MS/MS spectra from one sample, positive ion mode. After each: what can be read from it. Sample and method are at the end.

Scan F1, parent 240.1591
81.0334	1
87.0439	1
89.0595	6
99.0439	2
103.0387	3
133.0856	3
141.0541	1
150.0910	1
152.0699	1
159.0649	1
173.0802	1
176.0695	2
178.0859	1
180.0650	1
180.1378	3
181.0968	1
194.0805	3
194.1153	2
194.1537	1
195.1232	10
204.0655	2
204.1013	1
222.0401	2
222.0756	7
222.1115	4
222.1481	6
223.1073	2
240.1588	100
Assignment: Ion formula C13H22NO3+; adduct and structure open. This scan alone may not settle the call. It comes off at 80 s.

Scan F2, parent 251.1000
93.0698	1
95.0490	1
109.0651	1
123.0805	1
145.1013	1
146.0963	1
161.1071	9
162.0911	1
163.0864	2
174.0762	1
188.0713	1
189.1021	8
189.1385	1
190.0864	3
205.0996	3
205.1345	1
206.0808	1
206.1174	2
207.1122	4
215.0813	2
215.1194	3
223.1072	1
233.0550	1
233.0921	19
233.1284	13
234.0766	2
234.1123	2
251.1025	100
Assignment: Ion C12H15N2O4+, likely [M+H]+ of C12H14N2O4; structure open. (p = 0.71). It comes off at 89 s.
Annotated peaks: m/z 93.0698 C7H9+; m/z 95.0490 C6H7O+; m/z 109.0651 C7H9O+; m/z 123.0805 C8H11O+; m/z 146.0963 C10H12N+; m/z 161.1071 C10H13N2+ (loss of C2H2O4); m/z 163.0864 C9H11N2O+ (loss of C3H4O3); m/z 174.0762 C7H12NO4+ (loss of C5H3N); m/z 189.1021 C11H13N2O+ (loss of CH2O3); m/z 190.0864 C11H12NO2+ (loss of CH3NO2); m/z 206.0808 C11H12NO3+ (loss of CH3NO); m/z 207.1122 C11H15N2O2+ (loss of CO2); m/z 215.0813 C12H11N2O2+ (loss of 2 H2O); m/z 223.1072 C11H15N2O3+ (loss of CO); m/z 233.0921 C12H13N2O3+ (loss of H2O); m/z 234.0766 C12H12NO4+ (loss of NH3); m/z 251.1025 C12H15N2O4+ (precursor)

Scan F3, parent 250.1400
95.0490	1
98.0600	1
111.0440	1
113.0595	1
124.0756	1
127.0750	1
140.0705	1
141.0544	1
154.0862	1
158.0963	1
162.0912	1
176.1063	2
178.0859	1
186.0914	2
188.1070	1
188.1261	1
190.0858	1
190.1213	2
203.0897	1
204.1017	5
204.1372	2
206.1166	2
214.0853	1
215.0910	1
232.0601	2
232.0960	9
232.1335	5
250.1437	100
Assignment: Low-mass fragments fit 154.0862 C8H12NO2+, 141.0544 C7H9O3+, 140.0705 C7H10NO2+, 127.0750 C7H11O2+, 124.0756 C7H10NO+, 113.0595 C6H9O2+, 111.0440 C6H7O2+, 98.0600 C5H8NO+, 95.0490 C6H7O+. It comes off at 89 s.

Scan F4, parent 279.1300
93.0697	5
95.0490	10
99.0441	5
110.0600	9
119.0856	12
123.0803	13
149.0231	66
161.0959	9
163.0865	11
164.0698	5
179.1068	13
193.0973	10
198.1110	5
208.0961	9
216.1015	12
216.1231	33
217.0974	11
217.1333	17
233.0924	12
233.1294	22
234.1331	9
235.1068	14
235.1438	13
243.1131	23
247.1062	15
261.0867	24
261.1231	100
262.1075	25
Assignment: Low-mass fragments fit 123.0803 C8H11O+, 119.0856 C9H11+, 110.0600 C6H8NO+, 95.0490 C6H7O+, 93.0697 C7H9+. It comes off at 84 s.

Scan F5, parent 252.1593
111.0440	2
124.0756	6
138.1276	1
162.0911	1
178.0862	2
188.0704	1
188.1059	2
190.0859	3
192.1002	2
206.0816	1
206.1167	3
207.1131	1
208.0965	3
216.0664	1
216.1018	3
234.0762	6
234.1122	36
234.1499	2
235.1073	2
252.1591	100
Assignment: Tentative composition C14H22NO3+. It comes off at 89 s.

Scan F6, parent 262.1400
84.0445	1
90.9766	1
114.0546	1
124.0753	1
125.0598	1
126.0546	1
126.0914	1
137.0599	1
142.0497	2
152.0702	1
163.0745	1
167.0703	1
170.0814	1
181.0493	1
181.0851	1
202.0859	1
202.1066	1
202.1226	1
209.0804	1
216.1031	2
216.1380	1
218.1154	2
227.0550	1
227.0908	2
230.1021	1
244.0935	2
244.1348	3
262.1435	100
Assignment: Low-mass fragments fit 170.0814 C8H12NO3+, 167.0703 C9H11O3+, 152.0702 C8H10NO2+, 142.0497 C6H8NO3+, 137.0599 C8H9O2+, 126.0914 C7H12NO+, 126.0546 C6H8NO2+, 125.0598 C7H9O2+, 124.0753 C7H10NO+, 114.0546 C5H8NO2+, 84.0445 C4H6NO+. Possible markers: 84.0445 (glutamate or glutamine fragment). It comes off at 82 s.

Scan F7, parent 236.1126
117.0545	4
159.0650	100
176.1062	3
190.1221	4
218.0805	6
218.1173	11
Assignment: Likely triacetin, CC(=O)OCC(COC(C)=O)OC(C)=O (C9H14O6, [M+NH4]+). (p = 0.81). It comes off at 79 s.
Annotated peaks: m/z 159.0650 C7H11O4+ (loss of C2H7NO2)
Ranked candidates for C9H14O6 [M+NH4]+: triacetin, CC(=O)OCC(COC(C)=O)OC(C)=O, p=81%; 1,1-diacetyloxypropan-2-yl acetate, CC(=O)OC(C)C(OC(C)=O)OC(C)=O, p=4%; none of these, p=15%

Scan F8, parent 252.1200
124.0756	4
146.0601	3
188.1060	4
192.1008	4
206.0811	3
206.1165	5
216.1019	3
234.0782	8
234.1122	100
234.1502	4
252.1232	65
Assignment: Tentative composition C13H18NO4+. (p = 0.79). It comes off at 100 s.
Annotated peaks: m/z 124.0756 C7H10NO+; m/z 192.1008 C11H14NO2+ (loss of C2H4O2); m/z 206.1165 C12H16NO2+ (loss of CH2O2); m/z 234.1122 C13H16NO3+ (loss of H2O); m/z 252.1232 C13H18NO4+ (precursor)

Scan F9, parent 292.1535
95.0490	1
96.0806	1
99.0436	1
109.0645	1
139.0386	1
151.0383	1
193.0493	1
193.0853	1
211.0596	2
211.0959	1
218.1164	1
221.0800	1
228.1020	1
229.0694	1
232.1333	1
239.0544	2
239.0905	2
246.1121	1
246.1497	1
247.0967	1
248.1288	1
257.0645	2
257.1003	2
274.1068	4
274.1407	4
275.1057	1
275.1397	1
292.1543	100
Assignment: Ion formula C16H22NO4+; adduct and structure open. It comes off at 81 s.

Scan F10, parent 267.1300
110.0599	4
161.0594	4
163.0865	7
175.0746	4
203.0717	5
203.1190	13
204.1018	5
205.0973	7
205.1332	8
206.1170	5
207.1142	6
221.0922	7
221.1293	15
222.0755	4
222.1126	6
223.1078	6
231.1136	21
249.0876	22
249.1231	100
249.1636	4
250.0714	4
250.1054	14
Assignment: Reads as calcium adduct ion (CaC10H27O3S+). (p = 0.58). It comes off at 84 s.

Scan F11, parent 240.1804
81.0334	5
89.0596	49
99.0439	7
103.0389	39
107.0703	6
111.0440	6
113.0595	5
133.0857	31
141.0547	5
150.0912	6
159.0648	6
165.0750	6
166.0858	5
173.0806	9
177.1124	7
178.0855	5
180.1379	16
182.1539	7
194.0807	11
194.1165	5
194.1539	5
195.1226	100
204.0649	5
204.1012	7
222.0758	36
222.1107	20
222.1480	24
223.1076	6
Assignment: Ion C10H26NO5+, likely [M+NH4]+ of C10H22O5; structure open. This scan alone may not settle the call. (p = 0.85). It comes off at 99 s.
Annotated peaks: m/z 81.0334 C5H5O+; m/z 89.0596 C4H9O2+; m/z 99.0439 C5H7O2+; m/z 103.0389 C4H7O3+; m/z 107.0703 C4H11O3+; m/z 111.0440 C6H7O2+; m/z 113.0595 C6H9O2+; m/z 177.1124 C8H17O4+ (loss of C2H9NO); m/z 195.1226 C8H19O5+ (loss of C2H7N)

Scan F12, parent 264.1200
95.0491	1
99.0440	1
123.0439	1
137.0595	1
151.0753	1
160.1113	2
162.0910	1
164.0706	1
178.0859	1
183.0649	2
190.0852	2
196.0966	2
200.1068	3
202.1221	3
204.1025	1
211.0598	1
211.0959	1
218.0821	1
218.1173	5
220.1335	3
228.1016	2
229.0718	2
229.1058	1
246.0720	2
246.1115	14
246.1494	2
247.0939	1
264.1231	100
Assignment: Ion C14H18NO4+, likely [M+H]+ of C14H17NO4; structure open. (p = 0.71). It comes off at 93 s.
Annotated peaks: m/z 95.0491 C6H7O+; m/z 99.0440 C5H7O2+; m/z 123.0439 C7H7O2+; m/z 137.0595 C8H9O2+; m/z 151.0753 C9H11O2+; m/z 160.1113 C11H14N+; m/z 162.0910 C10H12NO+; m/z 164.0706 C9H10NO2+; m/z 178.0859 C10H12NO2+ (loss of C4H6O2); m/z 183.0649 C9H11O4+ (loss of C5H7N); m/z 190.0852 C11H12NO2+ (loss of C3H6O2); m/z 196.0966 C10H14NO3+ (loss of C4H4O); m/z 200.1068 C13H14NO+ (loss of CH2O2 + H2O); m/z 202.1221 C13H16NO+ (loss of CH2O3); m/z 204.1025 C12H14NO2+ (loss of C2H4O2); m/z 211.0959 C11H15O4+ (loss of C3H3N); m/z 218.1173 C13H16NO2+ (loss of CH2O2); m/z 220.1335 C13H18NO2+ (loss of CO2); m/z 228.1016 C14H14NO2+ (loss of 2 H2O); m/z 246.1115 C14H16NO3+ (loss of H2O); m/z 264.1231 C14H18NO4+ (precursor)

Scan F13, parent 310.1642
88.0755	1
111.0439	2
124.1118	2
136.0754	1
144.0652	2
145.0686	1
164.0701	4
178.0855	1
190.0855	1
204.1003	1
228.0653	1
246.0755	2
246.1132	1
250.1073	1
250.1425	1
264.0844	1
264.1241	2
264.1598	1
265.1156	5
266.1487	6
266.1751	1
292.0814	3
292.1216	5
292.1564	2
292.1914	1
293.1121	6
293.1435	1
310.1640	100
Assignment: Tentative composition C16H24NO5+. This ion alone may not settle the call. It comes off at 78 s.

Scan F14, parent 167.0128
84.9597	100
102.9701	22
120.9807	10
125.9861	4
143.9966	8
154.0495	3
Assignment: Reads as inorganic or metal-containing ion. (p = 0.80). It comes off at 96 s.

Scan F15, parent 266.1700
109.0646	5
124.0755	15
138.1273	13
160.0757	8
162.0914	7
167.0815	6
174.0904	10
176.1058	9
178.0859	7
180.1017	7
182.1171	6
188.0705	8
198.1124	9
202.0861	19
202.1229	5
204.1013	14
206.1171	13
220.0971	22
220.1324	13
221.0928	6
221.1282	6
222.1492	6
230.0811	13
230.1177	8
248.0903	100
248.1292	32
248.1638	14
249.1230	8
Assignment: Low-mass fragments fit 138.1273 C9H16N+. It comes off at 93 s.

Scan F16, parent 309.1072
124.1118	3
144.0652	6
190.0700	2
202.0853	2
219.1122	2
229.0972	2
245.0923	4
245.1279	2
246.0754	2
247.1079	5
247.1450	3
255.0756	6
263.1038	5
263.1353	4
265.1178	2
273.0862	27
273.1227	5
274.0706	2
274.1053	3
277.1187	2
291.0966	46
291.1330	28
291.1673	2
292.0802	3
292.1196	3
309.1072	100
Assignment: Ion C14H17N2O6+, likely [M+H]+ of C14H16N2O6; structure open. (p = 0.88). It comes off at 83 s.
Annotated peaks: m/z 124.1118 C8H14N+; m/z 144.0652 C6H10NO3+; m/z 190.0700 C7H12NO5+; m/z 219.1122 C12H15N2O2+ (loss of C2H2O4); m/z 229.0972 C13H13N2O2+ (loss of CH4O4); m/z 245.0923 C13H13N2O3+ (loss of CH2O2 + H2O); m/z 246.0754 C13H12NO4+ (loss of CH5NO2); m/z 247.1079 C13H15N2O3+ (loss of CH2O3); m/z 255.0756 C14H11N2O3+ (loss of 3 H2O); m/z 265.1178 C13H17N2O4+ (loss of CO2); m/z 273.0862 C14H13N2O4+ (loss of 2 H2O); m/z 274.0706 C14H12NO5+ (loss of H2O + NH3); m/z 291.0966 C14H15N2O5+ (loss of H2O); m/z 292.0802 C14H14NO6+ (loss of NH3); m/z 309.1072 C14H17N2O6+ (precursor)

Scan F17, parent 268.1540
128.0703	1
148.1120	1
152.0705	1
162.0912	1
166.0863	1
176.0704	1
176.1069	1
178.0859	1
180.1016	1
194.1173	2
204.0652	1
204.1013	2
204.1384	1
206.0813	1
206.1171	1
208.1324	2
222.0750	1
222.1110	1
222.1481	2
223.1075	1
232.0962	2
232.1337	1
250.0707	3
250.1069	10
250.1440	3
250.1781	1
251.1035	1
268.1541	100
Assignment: Ion formula C14H22NO4+; adduct and structure open. It comes off at 98 s.

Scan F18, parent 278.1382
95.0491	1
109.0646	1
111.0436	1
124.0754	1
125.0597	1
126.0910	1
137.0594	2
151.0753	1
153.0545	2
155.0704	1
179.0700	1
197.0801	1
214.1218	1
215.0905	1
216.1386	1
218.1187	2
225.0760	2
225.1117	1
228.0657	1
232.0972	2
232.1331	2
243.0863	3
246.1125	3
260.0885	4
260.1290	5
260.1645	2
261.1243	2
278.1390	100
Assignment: Tentative composition C15H20NO4+. (p = 0.79). It comes off at 98 s.
Annotated peaks: m/z 95.0491 C6H7O+; m/z 109.0646 C7H9O+; m/z 111.0436 C6H7O2+; m/z 124.0754 C7H10NO+; m/z 125.0597 C7H9O2+; m/z 126.0910 C7H12NO+; m/z 137.0594 C8H9O2+; m/z 151.0753 C9H11O2+; m/z 153.0545 C8H9O3+; m/z 155.0704 C8H11O3+; m/z 179.0700 C10H11O3+ (loss of C5H9NO); m/z 197.0801 C10H13O4+ (loss of C5H7N); m/z 214.1218 C14H16NO+ (loss of CH2O2 + H2O); m/z 216.1386 C14H18NO+ (loss of CH2O3); m/z 225.1117 C12H17O4+ (loss of C3H3N); m/z 232.0972 C13H14NO3+ (loss of C2H6O); m/z 232.1331 C14H18NO2+ (loss of CH2O2); m/z 246.1125 C14H16NO3+ (loss of CH4O); m/z 278.1390 C15H20NO4+ (precursor)

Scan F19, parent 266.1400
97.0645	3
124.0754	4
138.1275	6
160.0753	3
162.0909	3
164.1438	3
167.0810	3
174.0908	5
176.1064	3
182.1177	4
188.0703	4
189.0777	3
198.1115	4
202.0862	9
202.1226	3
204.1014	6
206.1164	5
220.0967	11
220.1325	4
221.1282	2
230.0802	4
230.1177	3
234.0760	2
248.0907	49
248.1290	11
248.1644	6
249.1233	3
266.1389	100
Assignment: Mass differences fit H2O to 248.1290. Low-mass fragments fit 138.1275 C9H16N+, 124.0754 C7H10NO+, 97.0645 C6H9O+. It comes off at 100 s.
